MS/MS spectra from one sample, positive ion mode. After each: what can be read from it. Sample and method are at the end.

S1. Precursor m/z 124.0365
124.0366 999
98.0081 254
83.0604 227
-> Tentative composition C4H7NNaO2+. This scan alone may not settle the call. RT 478 s.

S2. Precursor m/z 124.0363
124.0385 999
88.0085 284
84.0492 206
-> Tentative composition C4H7NNaO2+. This scan alone may not settle the call. RT 479 s.

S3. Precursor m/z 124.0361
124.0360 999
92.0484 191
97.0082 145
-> Tentative composition C4H7NNaO2+. This scan alone may not settle the call. RT 482 s.

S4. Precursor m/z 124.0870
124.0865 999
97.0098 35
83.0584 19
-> The ion is C6H10N3+. This scan alone may not settle the call. RT 501 s.

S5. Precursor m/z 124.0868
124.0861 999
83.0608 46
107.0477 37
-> Tentative composition C6H10N3+. This scan alone may not settle the call. RT 502 s.
Fragment ions: 124.0861 = precursor | 83.0608 = C4H7N2+ (C2H3N lost)

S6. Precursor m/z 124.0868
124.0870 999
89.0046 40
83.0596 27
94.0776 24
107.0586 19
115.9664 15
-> The ion is C6H10N3+. RT 502 s.

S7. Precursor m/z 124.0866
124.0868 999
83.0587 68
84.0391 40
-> The ion is C6H10N3+. This scan alone may not settle the call. RT 512 s.

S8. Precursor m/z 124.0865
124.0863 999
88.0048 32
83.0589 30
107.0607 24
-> The ion is C6H10N3+. This scan alone may not settle the call. RT 518 s.

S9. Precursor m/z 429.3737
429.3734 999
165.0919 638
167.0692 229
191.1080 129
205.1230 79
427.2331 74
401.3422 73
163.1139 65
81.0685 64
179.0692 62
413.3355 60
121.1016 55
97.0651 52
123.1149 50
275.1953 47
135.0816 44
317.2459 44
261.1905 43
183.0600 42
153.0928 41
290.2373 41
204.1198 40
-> The ion is C29H49O2+. This scan alone may not settle the call. RT 521 s.

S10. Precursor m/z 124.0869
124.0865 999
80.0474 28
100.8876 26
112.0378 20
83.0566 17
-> Tentative composition C6H10N3+. RT 523 s.

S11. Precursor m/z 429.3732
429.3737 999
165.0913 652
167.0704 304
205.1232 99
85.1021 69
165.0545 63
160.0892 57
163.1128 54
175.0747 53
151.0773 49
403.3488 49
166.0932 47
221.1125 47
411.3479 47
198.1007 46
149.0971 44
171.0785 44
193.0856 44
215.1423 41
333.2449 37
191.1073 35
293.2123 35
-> Tentative composition C29H49O2+. This scan alone may not settle the call. RT 528 s.
Fragment ions: 429.3737 = precursor | 215.1423 = C15H19O+ | 175.0747 = C11H11O2+ | 165.0913 = C10H13O2+

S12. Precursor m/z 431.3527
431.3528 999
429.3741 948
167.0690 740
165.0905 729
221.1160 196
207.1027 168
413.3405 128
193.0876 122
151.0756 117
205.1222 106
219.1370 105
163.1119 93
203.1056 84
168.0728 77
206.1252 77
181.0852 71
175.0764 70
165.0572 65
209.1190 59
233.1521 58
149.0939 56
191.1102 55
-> The ion is C28H47O3+. This scan alone may not settle the call. RT 528 s.
Fragment ions: 431.3528 = precursor | 413.3405 = C28H45O2+ (H2O lost) | 233.1521 = C15H21O2+ | 221.1160 = C13H17O3+ | 219.1370 = C14H19O2+ | 205.1222 = C13H17O2+ | 203.1056 = C13H15O2+ | 181.0852 = C10H13O3+ | 167.0690 = C9H11O3+ | 165.0905 = C10H13O2+ | 163.1119 = C11H15O+ | 151.0756 = C9H11O2+

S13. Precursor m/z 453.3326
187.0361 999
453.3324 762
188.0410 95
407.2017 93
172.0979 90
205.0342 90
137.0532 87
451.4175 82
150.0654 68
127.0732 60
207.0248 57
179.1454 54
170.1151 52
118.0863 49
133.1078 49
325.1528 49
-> Tentative composition C30H45O3+. This scan alone may not settle the call. Much of the strong signal is not assigned to this ion. RT 528 s.

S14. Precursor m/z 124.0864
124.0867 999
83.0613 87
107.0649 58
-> Tentative composition C6H10N3+. This scan alone may not settle the call. RT 529 s.

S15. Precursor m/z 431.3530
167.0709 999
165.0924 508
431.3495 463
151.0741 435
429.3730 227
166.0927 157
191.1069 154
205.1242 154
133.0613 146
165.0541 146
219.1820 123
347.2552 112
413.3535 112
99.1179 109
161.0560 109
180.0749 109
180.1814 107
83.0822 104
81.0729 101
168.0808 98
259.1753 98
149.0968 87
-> The ion is C28H47O3+. This scan alone may not settle the call. RT 530 s.

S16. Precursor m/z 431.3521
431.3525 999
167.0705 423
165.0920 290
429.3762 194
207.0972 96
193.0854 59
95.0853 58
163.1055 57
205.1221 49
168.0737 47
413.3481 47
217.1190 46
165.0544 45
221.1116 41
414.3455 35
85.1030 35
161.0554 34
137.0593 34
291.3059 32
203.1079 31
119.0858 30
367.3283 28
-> Tentative composition C28H47O3+. RT 530 s.

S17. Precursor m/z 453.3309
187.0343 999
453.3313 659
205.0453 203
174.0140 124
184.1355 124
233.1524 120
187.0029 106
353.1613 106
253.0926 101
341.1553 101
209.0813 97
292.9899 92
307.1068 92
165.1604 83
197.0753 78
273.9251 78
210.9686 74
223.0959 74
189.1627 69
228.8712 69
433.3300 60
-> Tentative composition C28H46NaO3+. This ion alone may not settle the call. Much of the strong signal is not assigned to this ion. RT 530 s.

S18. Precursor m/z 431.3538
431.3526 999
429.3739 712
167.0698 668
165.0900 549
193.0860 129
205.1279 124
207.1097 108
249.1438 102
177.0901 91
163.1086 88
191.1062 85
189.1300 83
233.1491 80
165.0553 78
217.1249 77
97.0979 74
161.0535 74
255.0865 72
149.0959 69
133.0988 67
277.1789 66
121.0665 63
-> Tentative composition C28H47O3+. This scan alone may not settle the call. RT 531 s.

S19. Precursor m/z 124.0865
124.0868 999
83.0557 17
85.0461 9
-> The ion is C6H10N3+. This scan alone may not settle the call. RT 532 s.

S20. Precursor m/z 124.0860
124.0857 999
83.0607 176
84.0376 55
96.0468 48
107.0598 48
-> Tentative composition C6H10N3+. RT 541 s.
Fragment ions: 124.0857 = precursor | 107.0598 = C6H7N2+ (NH3 lost) | 83.0607 = C4H7N2+ (C2H3N lost)

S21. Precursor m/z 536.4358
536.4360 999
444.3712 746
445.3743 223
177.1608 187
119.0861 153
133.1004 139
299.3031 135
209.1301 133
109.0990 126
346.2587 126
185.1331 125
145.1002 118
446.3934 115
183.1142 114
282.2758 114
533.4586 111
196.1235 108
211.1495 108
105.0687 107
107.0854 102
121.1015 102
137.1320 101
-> Low-mass fragments fit 145.1002 C11H13+, 137.1320 C10H17+, 133.1004 C10H13+, 121.1015 C9H13+, 119.0861 C9H11+, 107.0854 C8H11+. RT 551 s.

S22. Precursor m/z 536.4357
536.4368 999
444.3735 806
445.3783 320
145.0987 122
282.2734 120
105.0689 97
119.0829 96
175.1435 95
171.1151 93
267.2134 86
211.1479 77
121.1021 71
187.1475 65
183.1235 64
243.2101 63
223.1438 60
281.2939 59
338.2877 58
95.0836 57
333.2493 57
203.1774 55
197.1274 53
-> Low-mass fragments fit 105.0689 C8H9+. RT 554 s.

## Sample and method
Organism: Homo sapiens
Mass spectrometer: maXis
Run details: extract: methanol-water (1:1); method: reverse phase C18, ESI positive, maXis II; material: feces; clinical group: liver cirrhosis
Dataset: twin study
Accession: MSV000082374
